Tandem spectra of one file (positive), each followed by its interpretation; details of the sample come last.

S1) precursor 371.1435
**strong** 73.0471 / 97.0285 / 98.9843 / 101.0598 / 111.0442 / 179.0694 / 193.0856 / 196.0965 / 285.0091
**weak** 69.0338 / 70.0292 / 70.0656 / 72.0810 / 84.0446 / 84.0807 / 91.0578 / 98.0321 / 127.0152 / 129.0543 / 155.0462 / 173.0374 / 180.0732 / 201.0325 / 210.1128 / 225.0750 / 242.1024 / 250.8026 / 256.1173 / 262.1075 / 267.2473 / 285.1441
Precursor loses C3H2O3 to 285.1441, C5H7NO3 to 242.1024. Small ions: 111.0442 C6H7O2+, 101.0598 C5H9O2+, 97.0285 C5H5O2+, 84.0807 C5H10N+, 84.0446 C4H6NO+, 72.0810 C4H10N+, 70.0656 C4H8N+, 70.0292 C3H4NO+, 69.0338 C4H5O+. Elutes at 209 s.

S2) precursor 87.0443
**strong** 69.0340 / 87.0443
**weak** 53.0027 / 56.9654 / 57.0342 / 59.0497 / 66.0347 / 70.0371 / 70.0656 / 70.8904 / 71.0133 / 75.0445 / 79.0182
Tentatively gamma-Butyrolactone, O=C1CCCO1 (C4H6O2, [M+H]+). Confidence 0.54. Elutes at 209 s.
Possible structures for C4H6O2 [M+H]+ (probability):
  gamma-Butyrolactone, O=C1CCCO1 (0.54)
  Crotonic acid, CC=CC(=O)O (0.04)
  other (0.42)
Peaks:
  57.0342 = C3H5O+
  59.0497 = C3H7O+
  69.0340 = C4H5O+
  87.0443 = precursor

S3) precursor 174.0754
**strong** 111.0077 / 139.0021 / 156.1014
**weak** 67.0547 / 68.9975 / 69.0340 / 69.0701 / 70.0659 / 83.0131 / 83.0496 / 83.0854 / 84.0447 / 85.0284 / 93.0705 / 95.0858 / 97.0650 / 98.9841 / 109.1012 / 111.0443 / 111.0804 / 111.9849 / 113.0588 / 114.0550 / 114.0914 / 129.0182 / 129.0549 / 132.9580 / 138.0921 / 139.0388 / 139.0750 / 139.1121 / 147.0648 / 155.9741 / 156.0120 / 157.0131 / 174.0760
Ion formula probably C7H12NO4+. Much of the strong signal is not assigned to this ion. Elutes at 216 s.

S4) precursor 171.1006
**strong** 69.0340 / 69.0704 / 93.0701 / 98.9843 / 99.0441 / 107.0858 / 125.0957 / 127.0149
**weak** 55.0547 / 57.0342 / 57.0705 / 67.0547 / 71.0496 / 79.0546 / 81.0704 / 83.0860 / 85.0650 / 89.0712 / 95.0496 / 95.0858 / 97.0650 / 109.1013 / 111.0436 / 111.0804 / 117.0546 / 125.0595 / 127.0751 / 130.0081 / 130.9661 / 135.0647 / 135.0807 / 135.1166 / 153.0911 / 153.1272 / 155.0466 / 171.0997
C9H15O3+; most likely C9H14O3 as [M+H]+. No structure assigned. Confidence 0.91. Elutes at 223 s.
Peaks:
  55.0547 = C4H7+
  57.0342 = C3H5O+
  57.0705 = C4H9+
  67.0547 = C5H7+
  69.0340 = C4H5O+
  69.0704 = C5H9+
  71.0496 = C4H7O+
  79.0546 = C6H7+
  81.0704 = C6H9+
  83.0860 = C6H11+
  85.0650 = C5H9O+
  93.0701 = C7H9+
  95.0496 = C6H7O+
  95.0858 = C7H11+
  97.0650 = C6H9O+
  99.0441 = C5H7O2+
  107.0858 = C8H11+
  109.1013 = C8H13+
  111.0436 = C6H7O2+
  111.0804 = C7H11O+
  117.0546 = C5H9O3+
  125.0595 = C7H9O2+
  125.0957 = C8H13O+
  127.0751 = C7H11O2+
  135.0807 = C9H11O+
  153.0911 = C9H13O2+
  171.0997 = precursor

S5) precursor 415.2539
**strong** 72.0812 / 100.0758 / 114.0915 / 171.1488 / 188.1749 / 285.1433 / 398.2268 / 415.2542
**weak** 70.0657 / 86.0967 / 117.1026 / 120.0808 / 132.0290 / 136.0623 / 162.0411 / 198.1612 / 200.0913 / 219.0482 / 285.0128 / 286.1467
C19H35N4O6+; most likely C19H34N4O6 as [M+H]+. No structure assigned. Class: Carboxylic acids and derivatives. Confidence 0.82. Elutes at 226 s.
Peaks:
  70.0657 = C4H8N+
  72.0812 = C4H10N+
  86.0967 = C5H12N+
  100.0758 = C5H10NO+
  114.0915 = C6H12NO+
  117.1026 = C5H13N2O+
  120.0808 = C8H10N+
  132.0290 = C4H6NO4+
  171.1488 = C9H19N2O+
  188.1749 = C9H22N3O+
  200.0913 = C9H14NO4+
  285.1433 = C13H21N2O5+
  398.2268 = C19H32N3O6+
  415.2542 = precursor

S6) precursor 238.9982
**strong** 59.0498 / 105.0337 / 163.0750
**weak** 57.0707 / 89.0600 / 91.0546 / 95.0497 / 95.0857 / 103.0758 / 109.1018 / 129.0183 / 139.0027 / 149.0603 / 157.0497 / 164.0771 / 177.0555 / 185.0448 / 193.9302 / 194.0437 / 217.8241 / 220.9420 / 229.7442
Small ions: 59.0498 C3H7O+. Elutes at 226 s.

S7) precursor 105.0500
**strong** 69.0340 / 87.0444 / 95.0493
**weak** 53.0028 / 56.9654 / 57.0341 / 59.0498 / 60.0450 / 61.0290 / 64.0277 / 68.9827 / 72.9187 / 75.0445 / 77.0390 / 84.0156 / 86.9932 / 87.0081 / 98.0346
Unknown. Elutes at 232 s.

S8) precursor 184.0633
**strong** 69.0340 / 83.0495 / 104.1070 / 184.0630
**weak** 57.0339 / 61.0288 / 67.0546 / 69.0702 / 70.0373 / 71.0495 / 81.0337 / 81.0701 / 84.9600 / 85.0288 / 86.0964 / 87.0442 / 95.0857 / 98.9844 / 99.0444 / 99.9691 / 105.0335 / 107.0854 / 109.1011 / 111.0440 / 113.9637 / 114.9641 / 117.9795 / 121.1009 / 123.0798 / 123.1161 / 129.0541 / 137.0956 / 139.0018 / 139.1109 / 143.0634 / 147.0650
Ion formula probably C5H14NO4S+. The call may need more than this one scan. Confidence 0.69. Elutes at 238 s.
Possible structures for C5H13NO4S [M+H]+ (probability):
  choline sulfate, C[N+](C)(C)CCOS(=O)(=O)[O-] (0.43)
  other (0.57)
Peaks:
  57.0339 = C3H5O+
  61.0288 = C2H5O2+
  67.0546 = C5H7+
  69.0340 = C4H5O+
  71.0495 = C4H7O+
  81.0337 = C5H5O+
  83.0495 = C5H7O+
  85.0288 = C4H5O2+
  87.0442 = C4H7O2+
  99.0444 = C5H7O2+
  104.1070 = C5H14NO+
  184.0630 = precursor

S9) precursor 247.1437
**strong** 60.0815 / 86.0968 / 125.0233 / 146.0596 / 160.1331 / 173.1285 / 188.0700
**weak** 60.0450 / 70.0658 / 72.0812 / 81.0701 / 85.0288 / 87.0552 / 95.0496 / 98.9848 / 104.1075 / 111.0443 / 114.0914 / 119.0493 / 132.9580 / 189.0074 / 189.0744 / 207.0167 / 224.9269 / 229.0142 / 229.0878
Ion formula probably C14H19N2O2+. Confidence 0.89. Elutes at 238 s.
Peaks:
  60.0450 = C2H6NO+
  60.0815 = C3H10N+
  72.0812 = C4H10N+
  86.0968 = C5H12N+
  114.0914 = C6H12NO+
  119.0493 = C8H7O+
  146.0596 = C9H8NO+
  188.0700 = C11H10NO2+

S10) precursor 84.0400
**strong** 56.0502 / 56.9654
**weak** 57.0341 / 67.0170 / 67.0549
Unassigned. Elutes at 251 s.

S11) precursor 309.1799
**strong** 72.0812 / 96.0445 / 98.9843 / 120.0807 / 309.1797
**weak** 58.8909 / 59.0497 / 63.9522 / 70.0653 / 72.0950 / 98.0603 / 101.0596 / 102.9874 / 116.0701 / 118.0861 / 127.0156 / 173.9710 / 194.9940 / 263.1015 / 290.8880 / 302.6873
Ion formula probably C16H25N2O4+. Confidence 0.86. Elutes at 253 s.
Peaks:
  59.0497 = C3H7O+
  70.0653 = C4H8N+
  72.0812 = C4H10N+
  96.0445 = C5H6NO+
  98.0603 = C5H8NO+
  101.0596 = C5H9O2+
  116.0701 = C5H10NO2+
  118.0861 = C5H12NO2+
  120.0807 = C8H10N+
  309.1797 = precursor

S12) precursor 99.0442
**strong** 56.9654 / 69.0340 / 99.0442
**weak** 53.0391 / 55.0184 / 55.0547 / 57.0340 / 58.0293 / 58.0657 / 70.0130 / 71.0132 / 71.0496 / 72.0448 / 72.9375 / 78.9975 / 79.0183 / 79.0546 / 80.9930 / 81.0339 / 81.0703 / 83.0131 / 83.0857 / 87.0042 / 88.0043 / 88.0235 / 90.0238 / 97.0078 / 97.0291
Ion formula probably C5H7O2+. Confidence 0.62. Elutes at 253 s.
Peaks:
  55.0184 = C3H3O+
  55.0547 = C4H7+
  69.0340 = C4H5O+
  71.0496 = C4H7O+
  81.0339 = C5H5O+
  99.0442 = precursor

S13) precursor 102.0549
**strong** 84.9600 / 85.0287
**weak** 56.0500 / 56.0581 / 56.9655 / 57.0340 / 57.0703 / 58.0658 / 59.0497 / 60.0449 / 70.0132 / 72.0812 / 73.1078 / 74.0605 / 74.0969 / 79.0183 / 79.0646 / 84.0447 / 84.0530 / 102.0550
C4H8NO2+; most likely C4H7NO2 as [M+H]+. No structure assigned. Confidence 0.78. Elutes at 254 s.
Peaks:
  56.0500 = C3H6N+
  57.0340 = C3H5O+
  58.0658 = C3H8N+
  60.0449 = C2H6NO+
  74.0605 = C3H8NO+
  84.0447 = C4H6NO+
  85.0287 = C4H5O2+
  102.0550 = precursor

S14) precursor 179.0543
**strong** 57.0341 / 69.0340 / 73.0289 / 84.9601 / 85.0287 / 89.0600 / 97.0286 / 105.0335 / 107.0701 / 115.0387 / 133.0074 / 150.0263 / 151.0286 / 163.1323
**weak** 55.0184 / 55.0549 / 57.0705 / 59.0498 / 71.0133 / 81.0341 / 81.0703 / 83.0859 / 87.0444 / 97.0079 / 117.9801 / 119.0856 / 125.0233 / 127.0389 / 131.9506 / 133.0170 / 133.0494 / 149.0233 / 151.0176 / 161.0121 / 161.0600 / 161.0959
C6H11O6+; most likely C6H10O6 as [M+H]+. No structure assigned. Confidence 0.94. Elutes at 270 s.
Possible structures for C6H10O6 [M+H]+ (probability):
  Glucono-1,5-lactone, O=C1OC(CO)C(O)C(O)C1O (0.21)
  2,6-dioxabicyclo[3.2.1]octane-3,4,7,8-tetrol, OC1OC2C(O)OC(C1O)C2O (0.19)
  2,3,3a,5,6,6a-hexahydrofuro[3,2-b]furan-2,3,5,6-tetrol, OC1OC2C(O)C(O)OC2C1O (0.08)
  other (0.52)
Peaks:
  55.0184 = C3H3O+
  55.0549 = C4H7+
  57.0341 = C3H5O+
  57.0705 = C4H9+
  59.0498 = C3H7O+
  69.0340 = C4H5O+
  71.0133 = C3H3O2+
  73.0289 = C3H5O2+
  81.0341 = C5H5O+
  85.0287 = C4H5O2+
  87.0444 = C4H7O2+
  89.0600 = C4H9O2+
  97.0286 = C5H5O2+
  107.0701 = C4H11O3+
  115.0387 = C5H7O3+
  125.0233 = C6H5O3+
  133.0494 = C5H9O4+

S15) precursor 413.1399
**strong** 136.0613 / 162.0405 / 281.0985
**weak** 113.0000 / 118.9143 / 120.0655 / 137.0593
[M+H]+ of C15H20N6O8, probably N6-Threonylcarbamoyladenosine, CC(O)C(NC(=O)Nc1ncnc2c1ncn2C1OC(CO)C(O)C1O)C(=O)O. Class: Purine nucleosides. Confidence 0.76. Elutes at 290 s.
Possible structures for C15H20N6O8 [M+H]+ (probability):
  N6-Threonylcarbamoyladenosine, CC(O)C(NC(=O)Nc1ncnc2c1ncn2C1OC(CO)C(O)C1O)C(=O)O (0.76)
  other (0.24)
Peaks:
  120.0655 = C4H10NO3+ (*NC(C(=O)O)C(C)O)
  136.0613 = C5H6N5+ protonated adenine
  137.0593 = C8H9O2+
  281.0985 = C10H13N6O4+ (*n1cnc2c(NC(=O)NC(C(=O)O)C(C)O)ncnc21)

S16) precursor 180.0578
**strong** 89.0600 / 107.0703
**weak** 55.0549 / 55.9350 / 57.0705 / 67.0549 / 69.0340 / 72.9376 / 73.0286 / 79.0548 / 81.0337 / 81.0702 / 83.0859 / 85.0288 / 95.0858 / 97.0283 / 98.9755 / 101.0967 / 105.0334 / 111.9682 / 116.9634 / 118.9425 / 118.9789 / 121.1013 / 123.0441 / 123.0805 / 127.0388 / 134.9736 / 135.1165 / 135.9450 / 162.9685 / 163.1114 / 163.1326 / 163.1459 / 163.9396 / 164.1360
Small ions: 107.0703 C4H11O3+, 79.0548 C6H7+. Elutes at 291 s.

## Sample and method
Listed for the study as a whole: Bacteria, Fungi
MS platform: Q Exactive Plus
Material: building material coupon swab
Setting: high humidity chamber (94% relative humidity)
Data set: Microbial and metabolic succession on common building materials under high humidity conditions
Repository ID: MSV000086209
